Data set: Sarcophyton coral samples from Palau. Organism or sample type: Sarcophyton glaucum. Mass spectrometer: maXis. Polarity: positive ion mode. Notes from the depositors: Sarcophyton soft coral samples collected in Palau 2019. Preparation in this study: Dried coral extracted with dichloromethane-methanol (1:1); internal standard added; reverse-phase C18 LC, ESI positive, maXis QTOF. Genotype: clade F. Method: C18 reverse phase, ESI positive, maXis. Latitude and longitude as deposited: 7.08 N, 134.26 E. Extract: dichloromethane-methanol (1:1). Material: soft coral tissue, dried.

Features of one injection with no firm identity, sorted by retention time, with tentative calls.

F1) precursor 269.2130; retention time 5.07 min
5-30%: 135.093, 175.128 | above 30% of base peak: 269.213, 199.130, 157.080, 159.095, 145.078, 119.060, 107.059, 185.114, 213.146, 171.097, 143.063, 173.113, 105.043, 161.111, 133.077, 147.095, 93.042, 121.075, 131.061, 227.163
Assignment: No confident match or formula.

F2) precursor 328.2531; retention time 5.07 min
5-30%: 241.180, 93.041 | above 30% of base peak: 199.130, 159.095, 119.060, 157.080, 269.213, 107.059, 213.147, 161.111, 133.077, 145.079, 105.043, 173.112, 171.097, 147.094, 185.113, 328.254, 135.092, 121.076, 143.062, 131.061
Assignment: By mass alone: 121.076 C7H9N2+, 119.060 C7H7N2+.

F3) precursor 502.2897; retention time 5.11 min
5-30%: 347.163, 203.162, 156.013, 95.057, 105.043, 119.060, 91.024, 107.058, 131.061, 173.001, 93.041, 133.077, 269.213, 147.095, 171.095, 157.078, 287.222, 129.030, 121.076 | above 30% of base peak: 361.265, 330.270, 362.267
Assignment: By mass alone: 131.061 C8H7N2+, 121.076 C7H9N2+, 119.060 C7H7N2+.

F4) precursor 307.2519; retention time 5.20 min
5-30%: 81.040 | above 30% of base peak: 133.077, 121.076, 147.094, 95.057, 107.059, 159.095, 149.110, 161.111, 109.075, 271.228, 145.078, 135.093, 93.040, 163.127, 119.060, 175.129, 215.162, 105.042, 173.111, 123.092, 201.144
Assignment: Not annotated.

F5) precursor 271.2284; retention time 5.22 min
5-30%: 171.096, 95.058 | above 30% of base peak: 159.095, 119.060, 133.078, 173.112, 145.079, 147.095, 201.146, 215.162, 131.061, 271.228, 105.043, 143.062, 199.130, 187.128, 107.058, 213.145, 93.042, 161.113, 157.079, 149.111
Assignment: No annotation.

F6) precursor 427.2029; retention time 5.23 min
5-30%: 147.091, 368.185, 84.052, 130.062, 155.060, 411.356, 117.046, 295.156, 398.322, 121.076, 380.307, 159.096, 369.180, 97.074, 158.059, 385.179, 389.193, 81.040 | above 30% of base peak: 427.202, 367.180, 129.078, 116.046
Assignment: Mass differences fit C2H4O2 to 367.180. By mass alone: 147.091 C9H11N2+, 121.076 C7H9N2+.

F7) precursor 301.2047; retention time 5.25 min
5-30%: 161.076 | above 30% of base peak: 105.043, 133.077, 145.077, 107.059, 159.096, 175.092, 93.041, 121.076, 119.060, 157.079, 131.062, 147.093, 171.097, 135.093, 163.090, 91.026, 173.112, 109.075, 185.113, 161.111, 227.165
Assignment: By mass alone: 133.077 C8H9N2+.

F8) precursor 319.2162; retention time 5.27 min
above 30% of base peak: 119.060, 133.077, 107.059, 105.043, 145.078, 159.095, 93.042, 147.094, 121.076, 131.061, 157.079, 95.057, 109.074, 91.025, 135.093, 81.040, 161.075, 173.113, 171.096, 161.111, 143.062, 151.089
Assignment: By mass alone: 131.061 C8H7N2+, 121.076 C7H9N2+.

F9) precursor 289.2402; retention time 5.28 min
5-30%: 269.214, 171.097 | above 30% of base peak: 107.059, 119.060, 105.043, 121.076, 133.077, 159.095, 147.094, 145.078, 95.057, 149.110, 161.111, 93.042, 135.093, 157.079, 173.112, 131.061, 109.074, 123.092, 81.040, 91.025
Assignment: By mass alone: 131.061 C8H7N2+, 123.092 C7H11N2+, 121.076 C7H9N2+.

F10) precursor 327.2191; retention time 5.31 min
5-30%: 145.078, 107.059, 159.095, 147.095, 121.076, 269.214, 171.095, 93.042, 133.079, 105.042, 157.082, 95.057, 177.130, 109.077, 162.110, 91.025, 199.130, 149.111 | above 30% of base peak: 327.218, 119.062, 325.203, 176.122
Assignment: By mass alone: 121.076 C7H9N2+.

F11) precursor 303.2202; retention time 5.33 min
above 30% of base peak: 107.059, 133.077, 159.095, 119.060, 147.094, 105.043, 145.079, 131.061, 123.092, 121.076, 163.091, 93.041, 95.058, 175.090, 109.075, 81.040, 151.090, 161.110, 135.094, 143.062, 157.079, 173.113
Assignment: By mass alone: 123.092 C7H11N2+.

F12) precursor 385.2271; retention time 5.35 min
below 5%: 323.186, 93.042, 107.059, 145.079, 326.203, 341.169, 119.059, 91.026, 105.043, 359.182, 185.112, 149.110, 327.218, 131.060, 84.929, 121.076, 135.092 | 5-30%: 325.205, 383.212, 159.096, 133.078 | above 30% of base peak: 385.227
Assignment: Mass differences fit C2H4O2 to 325.205. By mass alone: 135.092 C8H11N2+, 131.060 C8H7N2+, 121.076 C7H9N2+. Ranked ion formulas (unconfirmed): C18H33N4O3S+ 0.13.

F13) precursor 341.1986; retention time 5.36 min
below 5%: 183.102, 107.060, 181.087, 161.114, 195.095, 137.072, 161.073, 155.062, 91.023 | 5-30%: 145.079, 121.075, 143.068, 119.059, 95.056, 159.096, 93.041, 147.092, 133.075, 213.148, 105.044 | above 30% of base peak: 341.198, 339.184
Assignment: By mass alone: 147.092 C9H11N2+, 107.060 C6H7N2+, 105.044 C6H5N2+.

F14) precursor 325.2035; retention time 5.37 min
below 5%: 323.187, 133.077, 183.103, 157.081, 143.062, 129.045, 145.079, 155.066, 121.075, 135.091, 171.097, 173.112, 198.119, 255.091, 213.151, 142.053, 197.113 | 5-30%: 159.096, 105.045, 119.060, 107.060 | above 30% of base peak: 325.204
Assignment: By mass alone: 135.091 C8H11N2+, 129.045 C8H5N2+, 119.060 C7H7N2+, 107.060 C6H7N2+, 105.045 C6H5N2+.

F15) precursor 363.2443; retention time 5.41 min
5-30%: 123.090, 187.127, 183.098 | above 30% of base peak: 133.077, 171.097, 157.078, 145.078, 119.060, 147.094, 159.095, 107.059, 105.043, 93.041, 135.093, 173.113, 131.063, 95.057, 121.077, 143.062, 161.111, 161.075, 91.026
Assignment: By mass alone: 121.077 C7H9N2+.
